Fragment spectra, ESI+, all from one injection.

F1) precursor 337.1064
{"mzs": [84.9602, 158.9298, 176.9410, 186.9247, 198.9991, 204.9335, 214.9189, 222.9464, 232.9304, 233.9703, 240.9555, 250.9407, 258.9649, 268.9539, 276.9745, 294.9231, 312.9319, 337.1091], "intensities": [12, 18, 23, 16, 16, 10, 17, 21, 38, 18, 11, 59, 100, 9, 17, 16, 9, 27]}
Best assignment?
Tentative composition C18H18NaO5+. Another ion of the same compound would help confirm this. Some main peaks are unassigned, so the spectrum may be mixed. Elutes at 2 s.

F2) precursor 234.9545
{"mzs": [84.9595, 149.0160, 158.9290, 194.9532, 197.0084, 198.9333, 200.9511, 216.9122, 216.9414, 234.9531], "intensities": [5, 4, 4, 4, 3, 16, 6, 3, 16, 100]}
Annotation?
Likely inorganic or metal-containing ion. Estimated probability 0.80. Elutes at 5 s.

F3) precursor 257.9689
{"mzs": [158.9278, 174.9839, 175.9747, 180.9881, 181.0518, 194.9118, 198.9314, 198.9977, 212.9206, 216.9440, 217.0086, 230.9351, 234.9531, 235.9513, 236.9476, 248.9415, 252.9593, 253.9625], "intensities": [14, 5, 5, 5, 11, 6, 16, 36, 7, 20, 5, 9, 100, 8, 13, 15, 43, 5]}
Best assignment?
Likely inorganic or metal-containing ion. Estimated probability 0.80. Elutes at 5 s.

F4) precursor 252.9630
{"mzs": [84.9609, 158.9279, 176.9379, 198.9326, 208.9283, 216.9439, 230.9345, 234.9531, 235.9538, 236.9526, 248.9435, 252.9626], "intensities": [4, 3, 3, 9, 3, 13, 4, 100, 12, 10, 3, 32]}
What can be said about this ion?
Likely inorganic or metal-containing ion. Estimated probability 0.80. Elutes at 6 s.

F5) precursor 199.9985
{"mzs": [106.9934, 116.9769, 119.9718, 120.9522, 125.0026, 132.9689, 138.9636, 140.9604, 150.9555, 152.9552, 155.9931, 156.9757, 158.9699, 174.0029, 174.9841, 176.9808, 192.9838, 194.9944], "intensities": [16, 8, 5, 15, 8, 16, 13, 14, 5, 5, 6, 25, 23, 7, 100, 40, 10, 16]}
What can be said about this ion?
Likely inorganic or metal-containing ion. Estimated probability 0.80. Elutes at 10 s.

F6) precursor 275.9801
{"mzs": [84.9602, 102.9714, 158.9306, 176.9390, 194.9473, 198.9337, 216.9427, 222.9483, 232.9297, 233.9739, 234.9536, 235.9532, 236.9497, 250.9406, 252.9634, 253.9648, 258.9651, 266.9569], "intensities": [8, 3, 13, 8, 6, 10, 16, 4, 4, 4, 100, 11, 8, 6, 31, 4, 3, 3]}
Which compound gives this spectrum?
Likely inorganic or metal-containing ion. Estimated probability 0.80. Elutes at 12 s.

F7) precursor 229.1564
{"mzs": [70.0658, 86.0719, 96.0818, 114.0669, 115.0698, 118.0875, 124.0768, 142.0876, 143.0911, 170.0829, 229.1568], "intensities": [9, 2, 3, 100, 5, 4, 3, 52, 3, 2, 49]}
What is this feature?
Tentative composition C11H21N2O3+. A better scan would help confirm this. Elutes at 16 s.

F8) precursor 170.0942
{"mzs": [81.0458, 82.0663, 83.0608, 95.0608, 96.0690, 97.0768, 100.0764, 107.0617, 109.0758, 110.0799, 119.0305, 123.0552, 124.0876, 125.0723, 126.1051, 135.0584, 137.0420, 170.0952], "intensities": [15, 5, 13, 67, 100, 19, 16, 6, 20, 5, 7, 10, 34, 16, 5, 4, 8, 11], "annotation": ["C4H5N2+ (*c1cncn1C)", "C5H8N+", "C4H7N2+ (*c1cncn1C)", "C5H7N2+ (*Cc1cncn1C)", "", "C5H9N2+ (*Cc1cncn1C)", "C5H10NO+", "C6H7N2+", "C6H9N2+", "", "", "C6H7N2O+", "C6H10N3+", "C6H9N2O+", "", "", "", "C7H12N3O2+ (precursor)"]}
What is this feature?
[M+H]+ of C7H11N3O2, probably 3-methylhistidine, Cn1cncc1CC(N)C(=O)O. Estimated probability 0.74. Elutes at 17 s.
Ranked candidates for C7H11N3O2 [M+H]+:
  0.74 3-methylhistidine, Cn1cncc1CC(N)C(=O)O
  0.05 1-Methyl-L-histidine, Cn1cnc(CC(N)C(=O)O)c1
  0.21 not listed

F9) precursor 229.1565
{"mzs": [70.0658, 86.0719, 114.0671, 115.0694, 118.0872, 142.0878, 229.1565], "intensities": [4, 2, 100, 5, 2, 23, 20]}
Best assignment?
Tentative composition C11H21N2O3+. A better scan would help confirm this. Elutes at 17 s.

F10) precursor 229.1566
{"mzs": [70.0657, 96.0818, 98.0613, 114.0646, 114.0915, 116.0716, 124.0769, 132.0664, 142.0876, 143.0912, 169.0372, 170.0826, 229.1565], "intensities": [23, 7, 2, 16, 4, 4, 6, 2, 100, 6, 3, 3, 87], "annotation": ["C4H8N+", "C6H10N+", "", "", "", "", "C7H10NO+", "", "C7H12NO2+", "", "", "", "C11H21N2O3+ (precursor)"]}
Annotation?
Tentatively Tmap, CC(C(=O)N1CCCC1C(=O)[O-])[N+](C)(C)C (C11H21N2O3, [M]+). Estimated probability 0.66. Elutes at 20 s.
Ranked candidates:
  0.66 Tmap, CC(C(=O)N1CCCC1C(=O)[O-])[N+](C)(C)C as [M]+
  0.03 C[N+](C)(C)CCC(=O)N1CCCC1C(=O)O as [M]+ (in silico)
  0.31 not listed

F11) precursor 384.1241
{"mzs": [107.0500, 114.0381, 126.0387, 128.0546, 143.0655, 148.0770, 160.0442, 163.0882, 174.0588, 183.0603, 189.0709, 190.0733, 191.0831, 217.0627, 243.1150, 277.1022, 305.0979, 323.1076], "intensities": [24, 20, 6, 6, 7, 7, 71, 9, 10, 11, 100, 9, 16, 9, 11, 6, 8, 18], "annotation": ["C7H7O+", "C5H8NS+", "C6H8NS+", "C6H10NS+", "C6H11N2S+", "C9H10NO+", "C6H10NO2S+", "C9H11N2O+", "C7H12NO2S+", "C8H11N2OS+", "", "", "C10H11N2O2+", "C11H9N2O3+", "C14H15N2O2+", "C14H17N2O2S+", "C15H17N2O3S+", "C15H19N2O4S+"]}
Annotation?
[M+H]+ of C16H21N3O6S; a weak lead is amoxicilloic acid, CC1(C)SC(C(NC(=O)C(N)c2ccc(O)cc2)C(=O)O)NC1C(=O)O or something close to it. Estimated probability 0.59. Elutes at 24 s.
Ranked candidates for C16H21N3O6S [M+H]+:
  0.59 amoxicilloic acid, CC1(C)SC(C(NC(=O)C(N)c2ccc(O)cc2)C(=O)O)NC1C(=O)O
  0.41 not listed

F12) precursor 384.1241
{"mzs": [107.0500, 114.0381, 122.0614, 128.0547, 143.0651, 148.0769, 160.0445, 163.0879, 174.0585, 183.0605, 189.0709, 190.0737, 191.0826, 217.0629, 243.1146, 277.1029, 305.0976, 323.1079], "intensities": [25, 20, 6, 6, 7, 7, 81, 10, 8, 13, 100, 9, 16, 10, 10, 7, 8, 18], "annotation": ["C7H7O+", "C5H8NS+", "C7H8NO+", "C6H10NS+", "C6H11N2S+", "C9H10NO+", "C6H10NO2S+", "C9H11N2O+", "C7H12NO2S+", "C8H11N2OS+", "", "", "C10H11N2O2+", "C11H9N2O3+", "C14H15N2O2+", "C14H17N2O2S+", "C15H17N2O3S+", "C15H19N2O4S+"]}
What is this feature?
[M+H]+ of C16H21N3O6S; a weak lead is amoxicilloic acid, CC1(C)SC(C(NC(=O)C(N)c2ccc(O)cc2)C(=O)O)NC1C(=O)O or something close to it. Estimated probability 0.59. Elutes at 25 s.
Ranked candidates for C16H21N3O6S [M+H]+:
  0.59 amoxicilloic acid, CC1(C)SC(C(NC(=O)C(N)c2ccc(O)cc2)C(=O)O)NC1C(=O)O
  0.41 not listed

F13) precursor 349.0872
{"mzs": [107.0512, 114.0017, 114.0384, 133.0327, 134.0404, 134.0616, 137.0076, 137.0716, 139.0242, 152.0725, 153.0674, 160.0442, 162.0582, 165.0673, 167.0587, 178.0357, 180.0500, 234.0222], "intensities": [8, 100, 13, 7, 7, 56, 31, 12, 7, 7, 12, 21, 13, 38, 18, 17, 14, 7], "annotation": ["C7H7O+", "C4H4NOS+", "C5H8NS+", "C5H9O2S+", "", "C8H8NO+", "C7H5OS+", "C7H9N2O+", "", "C8H10NO2+", "C7H9N2O2+", "C6H10NO2S+", "", "C8H9N2O2+", "C8H9NO3+•", "", "C9H10NOS+", ""]}
Best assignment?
Likely formula C16H16N2O5S ([M+H]+, ion C16H17N2O5S+). Estimated probability 0.89. Elutes at 27 s.

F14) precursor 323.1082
{"mzs": [107.0495, 114.0393, 124.0517, 128.0529, 133.0296, 143.0649, 147.0504, 157.0770, 160.0444, 167.0589, 174.0605, 189.0712, 190.0718, 191.0807, 194.1053, 203.0836, 305.0979, 323.1065], "intensities": [43, 5, 5, 6, 6, 9, 5, 10, 12, 4, 4, 62, 4, 4, 100, 8, 5, 4], "annotation": ["C7H7O+", "C5H8NS+", "", "C6H10NS+", "C8H5O2+", "C6H11N2S+", "", "C10H9N2+", "C6H10NO2S+", "", "C7H12NO2S+", "C7H13N2O2S+", "", "", "C10H14N2O2+•", "C11H11N2O2+", "C15H17N2O3S+", "C15H19N2O4S+ (precursor)"]}
What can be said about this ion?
Tentative composition C15H19N2O4S+. Another ion of the same compound would help confirm this. Estimated probability 0.79. Elutes at 28 s.

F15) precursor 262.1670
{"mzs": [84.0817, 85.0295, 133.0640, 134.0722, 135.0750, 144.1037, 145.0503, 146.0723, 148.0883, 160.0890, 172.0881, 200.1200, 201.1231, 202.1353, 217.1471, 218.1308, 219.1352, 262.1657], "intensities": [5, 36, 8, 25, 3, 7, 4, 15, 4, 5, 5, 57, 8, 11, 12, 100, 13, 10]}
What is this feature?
Composition C12H24NO5+; not identified further. A better scan would help confirm this. Some main peaks are unassigned, so the spectrum may be mixed. Elutes at 29 s.

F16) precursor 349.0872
{"mzs": [107.0495, 114.0019, 114.0386, 122.0603, 133.0273, 134.0381, 134.0612, 137.0061, 137.0724, 146.0607, 160.0444, 162.0555, 163.0247, 165.0678, 178.0330, 180.0505, 193.0624, 234.0241], "intensities": [8, 100, 8, 7, 8, 6, 63, 25, 18, 6, 16, 12, 8, 24, 18, 14, 8, 6], "annotation": ["C7H7O+", "C4H4NOS+", "C5H8NS+", "C7H8NO+", "", "", "C8H8NO+", "C7H5OS+", "C7H9N2O+", "C9H8NO+", "C6H10NO2S+", "C9H8NO2+", "", "C8H9N2O2+", "C9H8NOS+", "C9H10NOS+", "C9H9N2O3+", "C11H8NO3S+"]}
Annotation?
Likely formula C16H16N2O5S ([M+H]+, ion C16H17N2O5S+). Estimated probability 0.89. Elutes at 29 s.

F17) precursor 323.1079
{"mzs": [107.0502, 114.0383, 120.0814, 124.0515, 128.0555, 133.0299, 136.0764, 143.0673, 157.0775, 160.0444, 163.0885, 167.0582, 174.0601, 189.0710, 190.0722, 194.1059, 203.0829, 323.1053], "intensities": [24, 6, 9, 4, 4, 8, 3, 4, 6, 8, 5, 3, 4, 48, 4, 100, 4, 4], "annotation": ["C7H7O+", "C5H8NS+", "C8H10N+", "", "", "C8H5O2+", "", "", "C10H9N2+", "C6H10NO2S+", "C9H11N2O+", "", "", "C7H13N2O2S+", "", "C10H14N2O2+•", "C11H11N2O2+", "C15H19N2O4S+ (precursor)"]}
What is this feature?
Tentative composition C15H19N2O4S+. A better scan would help confirm this. Estimated probability 0.86. Elutes at 29 s.

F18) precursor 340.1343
{"mzs": [107.0501, 114.0383, 122.0604, 126.0385, 128.0534, 133.0305, 136.0775, 143.0652, 160.0442, 163.0880, 164.0731, 174.0598, 189.0710, 190.0731, 191.0811, 229.0674, 305.0986, 323.1079], "intensities": [28, 8, 6, 5, 6, 4, 4, 7, 29, 11, 4, 6, 100, 5, 7, 4, 6, 15], "annotation": ["C7H7O+", "C5H8NS+", "C7H8NO+", "C6H8NS+", "C6H10NS+", "C8H5O2+", "C8H10NO+", "C6H11N2S+", "C6H10NO2S+", "C9H11N2O+", "", "C7H12NO2S+", "C7H13N2O2S+", "", "", "", "C15H17N2O3S+", "C15H19N2O4S+"]}
Identity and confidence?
Tentatively CC1(C)SC(CNC(=O)C(N)c2ccc(O)cc2)NC1C(=O)O (C15H21N3O4S, [M+H]+). Estimated probability 0.63. Elutes at 30 s.
Ranked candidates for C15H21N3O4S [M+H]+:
  0.63 CC1(C)SC(CNC(=O)C(N)c2ccc(O)cc2)NC1C(=O)O
  0.37 not listed

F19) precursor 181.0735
{"mzs": [67.0299, 83.0596, 108.0572, 110.0374, 110.0713, 113.0350, 122.0604, 123.0428, 125.0737, 135.0689, 137.0840, 138.0677, 139.0305, 148.0418, 153.0422, 163.0641, 164.0646, 181.0735], "intensities": [6, 12, 31, 14, 35, 15, 29, 20, 8, 25, 30, 100, 6, 10, 9, 47, 8, 83], "annotation": ["C3H3N2+", "", "C5H6N3+", "", "C5H8N3+", "C4H5N2O2+", "", "C5H5N3O+•", "", "", "C6H9N4+", "C6H8N3O+", "", "", "C5H5N4O2+", "", "", "C7H9N4O2+ (precursor)"]}
What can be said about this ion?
[M+H]+ of C7H8N4O2, probably Theobromine, Cn1cnc2c1c(=O)[nH]c(=O)n2C. Estimated probability 0.87. Elutes at 33 s.
Ranked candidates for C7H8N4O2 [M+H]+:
  0.87 Theobromine, Cn1cnc2c1c(=O)[nH]c(=O)n2C
  0.13 not listed

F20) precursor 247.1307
{"mzs": [74.0243, 79.0557, 83.0492, 86.0972, 88.0407, 95.0501, 107.0500, 110.0249, 113.1092, 126.0915, 132.1022, 135.0443, 137.0500, 152.0734, 153.0554, 155.1186, 166.0886, 201.1221], "intensities": [37, 15, 14, 100, 14, 10, 75, 10, 11, 10, 37, 18, 9, 8, 11, 40, 9, 29], "annotation": ["C2H4NO2+", "C6H7+", "C5H7O+", "C5H12N+", "C3H6NO2+", "C6H7O+", "C7H7O+", "C5H4NO2+", "C6H13N2+", "C7H12NO+", "C6H14NO2+", "C8H7O2+", "", "", "C8H9O3+", "C8H15N2O+", "C9H12NO2+", ""]}
What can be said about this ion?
Likely formula C10H18N2O5 ([M+H]+, ion C10H19N2O5+). Estimated probability 0.79. Elutes at 37 s.

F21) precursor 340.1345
{"mzs": [107.0501, 114.0382, 122.0614, 126.0381, 128.0542, 133.0301, 136.0766, 143.0652, 160.0446, 163.0885, 174.0598, 189.0711, 190.0747, 191.0811, 201.0715, 277.1020, 305.0974, 323.1082], "intensities": [34, 11, 6, 5, 7, 5, 5, 8, 31, 11, 5, 100, 7, 6, 4, 3, 6, 15], "annotation": ["C7H7O+", "C5H8NS+", "C7H8NO+", "C6H8NS+", "C6H10NS+", "C8H5O2+", "C8H10NO+", "C6H11N2S+", "C6H10NO2S+", "C9H11N2O+", "C7H12NO2S+", "C7H13N2O2S+", "", "", "", "", "C15H17N2O3S+", "C15H19N2O4S+"]}
Best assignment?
Tentatively CC1(C)SC(CNC(=O)C(N)c2ccc(O)cc2)NC1C(=O)O (C15H21N3O4S, [M+H]+). Estimated probability 0.63. Elutes at 38 s.
Ranked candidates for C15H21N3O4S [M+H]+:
  0.63 CC1(C)SC(CNC(=O)C(N)c2ccc(O)cc2)NC1C(=O)O
  0.37 not listed

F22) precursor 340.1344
{"mzs": [107.0499, 114.0384, 122.0613, 126.0384, 128.0540, 133.0307, 136.0771, 143.0655, 160.0444, 163.0881, 164.0726, 174.0598, 189.0711, 190.0740, 191.0809, 201.0710, 305.0975, 323.1083], "intensities": [34, 11, 7, 5, 6, 5, 5, 7, 32, 11, 3, 6, 100, 7, 7, 4, 6, 13], "annotation": ["C7H7O+", "C5H8NS+", "C7H8NO+", "C6H8NS+", "C6H10NS+", "C8H5O2+", "C8H10NO+", "C6H11N2S+", "C6H10NO2S+", "C9H11N2O+", "", "C7H12NO2S+", "C7H13N2O2S+", "", "", "", "C15H17N2O3S+", "C15H19N2O4S+"]}
Identity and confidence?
Tentatively CC1(C)SC(CNC(=O)C(N)c2ccc(O)cc2)NC1C(=O)O (C15H21N3O4S, [M+H]+). Estimated probability 0.63. Elutes at 40 s.
Ranked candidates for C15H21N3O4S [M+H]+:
  0.63 CC1(C)SC(CNC(=O)C(N)c2ccc(O)cc2)NC1C(=O)O
  0.37 not listed

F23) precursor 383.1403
{"mzs": [114.0381, 134.0614, 136.0661, 160.0446, 161.0472, 162.0566, 162.0791, 179.0837, 188.0589, 189.0686, 192.0544, 206.0680, 207.0790, 217.0635, 234.0628, 252.0752, 275.0694, 349.0890], "intensities": [22, 12, 5, 100, 9, 15, 12, 19, 6, 9, 7, 5, 7, 9, 8, 46, 5, 8], "annotation": ["C5H8NS+", "C8H8NO+", "", "C6H10NO2S+", "", "C9H8NO2+", "C9H10N2O+•", "C9H11N2O2+", "", "C10H9N2O2+", "", "", "C10H11N2O3+", "", "", "", "C13H11N2O5+", ""]}
Best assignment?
[M+NH4]+ of C16H19N3O5S; a weak lead is Amoxicillin, CC1(C)SC2C(NC(=O)C(N)c3ccc(O)cc3)C(=O)N2C1C(=O)O or something close to it. Estimated probability 0.61. Elutes at 41 s.
Ranked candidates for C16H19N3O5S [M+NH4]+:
  0.61 Amoxicillin, CC1(C)SC2C(NC(=O)C(N)c3ccc(O)cc3)C(=O)N2C1C(=O)O
  0.05 amoxicillin diketopiperazine, CC1(C)SC(C2NC(=O)C(c3ccc(O)cc3)NC2=O)NC1C(=O)O
  0.34 not listed

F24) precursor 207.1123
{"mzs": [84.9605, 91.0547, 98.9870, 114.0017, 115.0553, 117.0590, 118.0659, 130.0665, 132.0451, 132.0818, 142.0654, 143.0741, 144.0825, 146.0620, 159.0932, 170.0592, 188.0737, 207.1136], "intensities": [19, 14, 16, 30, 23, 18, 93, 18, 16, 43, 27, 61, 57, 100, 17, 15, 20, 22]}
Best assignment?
Composition C9H16N2NaO2+; not identified further. Another ion of the same compound would help confirm this. Some main peaks are unassigned, so the spectrum may be mixed. Elutes at 42 s.

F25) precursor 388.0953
{"mzs": [120.0445, 121.0290, 122.0596, 144.0449, 162.0421, 182.0263, 189.0686, 196.0611, 207.1125, 212.0324, 213.1258, 229.0608, 253.0792, 254.0794, 267.0478, 270.0327, 284.1410, 316.1130], "intensities": [14, 100, 23, 17, 11, 65, 13, 20, 38, 19, 8, 9, 12, 11, 10, 8, 10, 11], "annotation": ["C7H6NO+", "C7H5O2+", "C5H9NNaO+", "C9H6NO+", "C5H8NO5+", "", "", "", "", "", "", "C10H10N2NaO3+", "C13H14N2NaS+", "", "C14H12NaO2S+", "C11H9N3NaO2S+", "", ""]}
Identity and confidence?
[M+Na]+ of C16H19N3O5S; a weak lead is Amoxicillin, CC1(C)SC2C(NC(=O)C(N)c3ccc(O)cc3)C(=O)N2C1C(=O)O or something close to it. Estimated probability 0.55. Elutes at 42 s.
Ranked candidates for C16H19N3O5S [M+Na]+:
  0.55 Amoxicillin, CC1(C)SC2C(NC(=O)C(N)c3ccc(O)cc3)C(=O)N2C1C(=O)O
  0.06 CC1(C)SC2C(NC(=O)C(N)c3cccc(O)c3)C(=O)N2C1C(=O)O
  0.05 CC1(C)SC2C(NC(=O)C(N)c3ccccc3O)C(=O)N2C1C(=O)O
  0.04 CNC1(NC(=O)c2ccc(O)cc2)C(=O)N2C(C(=O)O)C(C)(C)SC21
  0.30 not listed

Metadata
Organism or sample type: Homo sapiens
MS platform: impact
Preparation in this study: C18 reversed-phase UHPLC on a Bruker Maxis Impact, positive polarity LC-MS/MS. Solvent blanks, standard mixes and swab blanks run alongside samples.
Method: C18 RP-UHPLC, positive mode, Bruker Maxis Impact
Clinical group: type 1 diabetes
Material: Urine
Study: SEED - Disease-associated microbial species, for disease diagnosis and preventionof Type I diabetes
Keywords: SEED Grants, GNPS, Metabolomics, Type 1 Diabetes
